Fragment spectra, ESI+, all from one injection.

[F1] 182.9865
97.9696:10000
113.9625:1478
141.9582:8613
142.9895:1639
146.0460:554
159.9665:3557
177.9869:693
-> Likely inorganic or metal-containing ion. RT 254 s.

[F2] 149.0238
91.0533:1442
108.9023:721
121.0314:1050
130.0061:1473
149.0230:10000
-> Tentative composition C8H5O3+. A better scan would help confirm this. RT 276 s.

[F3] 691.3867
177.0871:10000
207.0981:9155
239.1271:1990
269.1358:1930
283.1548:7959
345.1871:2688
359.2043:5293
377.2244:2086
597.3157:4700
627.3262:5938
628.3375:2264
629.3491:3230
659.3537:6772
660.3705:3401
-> Ion C42H51N4O5+, likely [M+H]+ of C42H50N4O5; structure open. A better scan would help confirm this. RT 287 s.
Ranked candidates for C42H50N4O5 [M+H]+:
  CCC12CC3CC4(CN5CCC67C(=C(C(=O)OC)CC8(CCOC48)C56)Nc4ccccc47)CN4c5ccccc5C5(CCN(CC(O)C1O)C25)C34 (0.21)
  none of these (0.79)
Peak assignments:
  m/z 177.0871 C6H13N2O4+
  m/z 207.0981 C7H15N2O5+
  m/z 239.1271 C13H19O4+
  m/z 269.1358 C12H19N3O4+•
  m/z 345.1871 C24H25O2+
  m/z 597.3157 C36H43N3O5+•
  m/z 629.3491 C40H45N4O3+
  m/z 660.3705 C41H48N4O4+•

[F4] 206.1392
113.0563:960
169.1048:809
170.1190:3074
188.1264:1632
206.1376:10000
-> Composition C9H20NO4+; not identified further. A better scan would help confirm this. RT 258 s.

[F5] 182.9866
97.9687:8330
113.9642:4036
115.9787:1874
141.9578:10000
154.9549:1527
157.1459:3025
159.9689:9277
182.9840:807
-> Likely inorganic or metal-containing ion. RT 257 s.

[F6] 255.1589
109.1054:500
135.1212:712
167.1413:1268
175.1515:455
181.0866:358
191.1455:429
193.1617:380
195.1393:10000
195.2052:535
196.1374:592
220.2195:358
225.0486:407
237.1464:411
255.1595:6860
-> Composition C14H23O4+; not identified further. A better scan would help confirm this. RT 268 s.

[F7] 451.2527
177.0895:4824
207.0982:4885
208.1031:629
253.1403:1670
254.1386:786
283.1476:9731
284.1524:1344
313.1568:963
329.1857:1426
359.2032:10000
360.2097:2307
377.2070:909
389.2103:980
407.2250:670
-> Tentative composition C17H35N6O8+. RT 253 s.
Ranked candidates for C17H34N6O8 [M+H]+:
  COCOCN(COC)c1nc(N(COC)COC)nc(N(COC)COCOC)n1 (0.17)
  none of these (0.83)
Peak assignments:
  m/z 177.0895 C9H11N3O+•
  m/z 253.1403 C9H21N2O6+
  m/z 254.1386 C13H20NO4+
  m/z 359.2032 C14H27N6O5+
  m/z 360.2097 C11H30N5O8+
  m/z 407.2250 C15H31N6O7+

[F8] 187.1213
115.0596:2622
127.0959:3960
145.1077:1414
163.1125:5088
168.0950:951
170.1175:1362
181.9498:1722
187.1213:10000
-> Composition C10H16N2Na+; not identified further. Another ion of the same compound would help confirm this. RT 253 s.

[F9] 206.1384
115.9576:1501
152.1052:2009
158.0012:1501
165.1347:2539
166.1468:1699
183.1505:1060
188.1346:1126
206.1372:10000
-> Composition C9H20NO4+; not identified further. A better scan would help confirm this. RT 256 s.

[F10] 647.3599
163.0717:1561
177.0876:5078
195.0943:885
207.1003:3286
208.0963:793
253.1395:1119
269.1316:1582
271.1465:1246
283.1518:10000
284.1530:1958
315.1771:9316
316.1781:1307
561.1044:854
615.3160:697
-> Tentatively COCN(COC)c1nc(NCOCNc2nc(N(COC)COC)nc(N(COC)COC)n2)nc(N(COC)COC)n1 (C24H46N12O9, [M+H]+). RT 269 s.
Ranked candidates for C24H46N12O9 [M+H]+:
  COCN(COC)c1nc(NCOCNc2nc(N(COC)COC)nc(N(COC)COC)n2)nc(N(COC)COC)n1 (0.55)
  none of these (0.45)
Peak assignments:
  m/z 208.0963 C11H14NO3+

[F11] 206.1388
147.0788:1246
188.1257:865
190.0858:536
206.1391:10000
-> Tentative composition C9H20NO4+. RT 294 s.

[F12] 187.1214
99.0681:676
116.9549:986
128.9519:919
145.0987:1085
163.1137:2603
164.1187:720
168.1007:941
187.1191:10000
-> Tentative composition C10H16N2Na+. Another ion of the same compound would help confirm this. RT 251 s.

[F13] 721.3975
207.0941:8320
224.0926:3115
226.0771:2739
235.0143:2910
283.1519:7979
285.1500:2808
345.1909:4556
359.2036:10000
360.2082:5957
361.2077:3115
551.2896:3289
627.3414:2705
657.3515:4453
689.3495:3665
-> Tentative composition C43H53N4O6+. A better scan would help confirm this. RT 293 s.
Peak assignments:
  m/z 224.0926 C11H14NO4+
  m/z 226.0771 C18H10+•
  m/z 285.1500 C18H21O3+
  m/z 345.1909 C18H25N4O3+
  m/z 359.2036 C16H29N3O6+•
  m/z 627.3414 C38H47N2O6+
  m/z 657.3515 C42H47N3O4+•
  m/z 689.3495 C42H47N3O6+•

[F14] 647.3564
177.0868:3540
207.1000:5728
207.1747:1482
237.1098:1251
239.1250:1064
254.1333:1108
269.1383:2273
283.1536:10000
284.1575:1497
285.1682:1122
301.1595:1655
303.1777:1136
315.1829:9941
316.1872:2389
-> Tentatively COCN(COC)c1nc(NCOCNc2nc(N(COC)COC)nc(N(COC)COC)n2)nc(N(COC)COC)n1 (C24H46N12O9, [M+H]+). RT 270 s.
Ranked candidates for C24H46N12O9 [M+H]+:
  COCN(COC)c1nc(NCOCNc2nc(N(COC)COC)nc(N(COC)COC)n2)nc(N(COC)COC)n1 (0.53)
  none of these (0.47)
Peak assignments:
  m/z 177.0868 C6H13N2O4+
  m/z 207.1747 C14H23O+
  m/z 237.1098 C9H13N6O2+

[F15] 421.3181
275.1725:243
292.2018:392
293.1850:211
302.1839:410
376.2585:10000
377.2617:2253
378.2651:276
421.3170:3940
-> Neutral losses: C2H7N to 376.2585. Ranked ion formulas (unconfirmed): C23H41N4O3+ (56% of fragment height). RT 297 s.

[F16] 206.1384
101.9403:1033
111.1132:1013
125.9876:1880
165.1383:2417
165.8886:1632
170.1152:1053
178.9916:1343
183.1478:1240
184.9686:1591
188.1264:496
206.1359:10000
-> Neutral losses: H2O to 188.1264. RT 257 s.

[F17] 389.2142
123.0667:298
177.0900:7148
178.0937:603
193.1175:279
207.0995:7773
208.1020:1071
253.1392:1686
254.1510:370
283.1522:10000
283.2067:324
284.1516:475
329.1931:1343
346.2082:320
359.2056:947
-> Ion C15H29N6O6+, likely [M+H]+ of C15H28N6O6; structure open. RT 243 s.
Ranked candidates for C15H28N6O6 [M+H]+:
  COCN(COC)c1nc(N(COC)COC)nc(N2COC(C)OC2)n1 (0.09)
  COCN(CC=O)c1nc(N(COC)COC)nc(N(COC)COC)n1 (0.06)
  none of these (0.85)
Peak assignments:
  m/z 177.0900 C11H13O2+
  m/z 207.0995 C8H11N6O+
  m/z 283.1522 C11H19N6O3+
  m/z 329.1931 C13H25N6O4+
  m/z 359.2056 C14H27N6O5+

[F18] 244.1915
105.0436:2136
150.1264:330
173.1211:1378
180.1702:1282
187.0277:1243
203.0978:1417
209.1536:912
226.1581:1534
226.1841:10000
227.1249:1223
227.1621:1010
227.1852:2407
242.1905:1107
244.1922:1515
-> Composition C13H26NO3+; not identified further. A better scan would help confirm this. RT 249 s.

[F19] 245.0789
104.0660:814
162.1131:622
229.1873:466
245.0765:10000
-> Ion C12H14NaO4+, likely [M+Na]+ of C12H14O4; structure open. RT 275 s.

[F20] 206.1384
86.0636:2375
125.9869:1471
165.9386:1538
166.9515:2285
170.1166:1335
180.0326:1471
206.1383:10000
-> Tentative composition C9H20NO4+. RT 293 s.

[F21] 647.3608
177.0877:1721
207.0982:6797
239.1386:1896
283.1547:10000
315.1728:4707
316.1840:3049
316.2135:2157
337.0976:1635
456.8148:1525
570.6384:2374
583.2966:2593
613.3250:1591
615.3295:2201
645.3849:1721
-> Tentatively COCN(COC)c1nc(NCOCNc2nc(N(COC)COC)nc(N(COC)COC)n2)nc(N(COC)COC)n1 (C24H46N12O9, [M+H]+). A better scan would help confirm this. RT 273 s.
Ranked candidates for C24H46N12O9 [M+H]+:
  COCN(COC)c1nc(NCOCNc2nc(N(COC)COC)nc(N(COC)COC)n2)nc(N(COC)COC)n1 (0.51)
  none of these (0.49)
Peak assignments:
  m/z 239.1386 C12H19N2O3+
  m/z 583.2966 C23H39N10O8+
  m/z 613.3250 C24H43N11O8+•
  m/z 615.3295 C23H43N12O8+

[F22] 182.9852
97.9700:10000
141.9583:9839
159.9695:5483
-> Likely inorganic or metal-containing ion. RT 267 s.

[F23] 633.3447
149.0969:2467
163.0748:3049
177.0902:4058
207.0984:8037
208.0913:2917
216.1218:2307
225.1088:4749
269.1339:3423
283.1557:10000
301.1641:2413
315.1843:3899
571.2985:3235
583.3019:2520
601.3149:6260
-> Neutral losses: CH4O to 601.3149. Low-mass fragments fit 149.0969 C10H13O+. RT 246 s.

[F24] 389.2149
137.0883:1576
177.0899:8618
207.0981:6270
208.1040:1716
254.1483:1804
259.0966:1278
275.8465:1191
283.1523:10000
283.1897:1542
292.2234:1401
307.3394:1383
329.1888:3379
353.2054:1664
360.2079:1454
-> Ion C15H29N6O6+, likely [M+H]+ of C15H28N6O6; structure open. RT 246 s.
Ranked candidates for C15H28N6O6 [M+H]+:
  COCN(COC)c1nc(N(COC)COC)nc(N2COC(C)OC2)n1 (0.09)
  COCN(CC=O)c1nc(N(COC)COC)nc(N(COC)COC)n1 (0.06)
  none of these (0.85)
Peak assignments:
  m/z 177.0899 C11H13O2+
  m/z 259.0966 C13H13N3O3+•
  m/z 283.1897 C14H25N3O3+•

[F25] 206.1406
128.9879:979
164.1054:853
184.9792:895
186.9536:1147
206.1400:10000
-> Tentative composition C9H20NO4+. A better scan would help confirm this. RT 246 s.

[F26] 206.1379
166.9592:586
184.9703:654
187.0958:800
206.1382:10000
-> Tentative composition C9H20NO4+. A better scan would help confirm this. RT 304 s.

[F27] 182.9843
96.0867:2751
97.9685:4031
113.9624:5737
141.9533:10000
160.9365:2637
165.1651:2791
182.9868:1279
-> Likely inorganic or metal-containing ion. RT 290 s.

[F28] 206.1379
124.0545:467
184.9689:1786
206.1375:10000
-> Tentative composition C9H20NO4+. A better scan would help confirm this. RT 302 s.

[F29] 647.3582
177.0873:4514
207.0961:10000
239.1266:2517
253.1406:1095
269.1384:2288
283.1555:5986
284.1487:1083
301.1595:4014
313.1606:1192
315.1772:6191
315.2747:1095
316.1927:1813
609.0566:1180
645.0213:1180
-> Tentatively COCN(COC)c1nc(NCOCNc2nc(N(COC)COC)nc(N(COC)COC)n2)nc(N(COC)COC)n1 (C24H46N12O9, [M+H]+). A better scan would help confirm this. RT 271 s.
Ranked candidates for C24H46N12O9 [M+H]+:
  COCN(COC)c1nc(NCOCNc2nc(N(COC)COC)nc(N(COC)COC)n2)nc(N(COC)COC)n1 (0.51)
  none of these (0.49)

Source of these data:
Species: Homo sapiens
Instrument: maXis
This injection: method: C18 reverse phase, ESI positive, maXis; extract: methanol-water (4:1); dentition stage: Mixed; material: saliva; clinical group: healthy, caries free
Title: Children Saliva
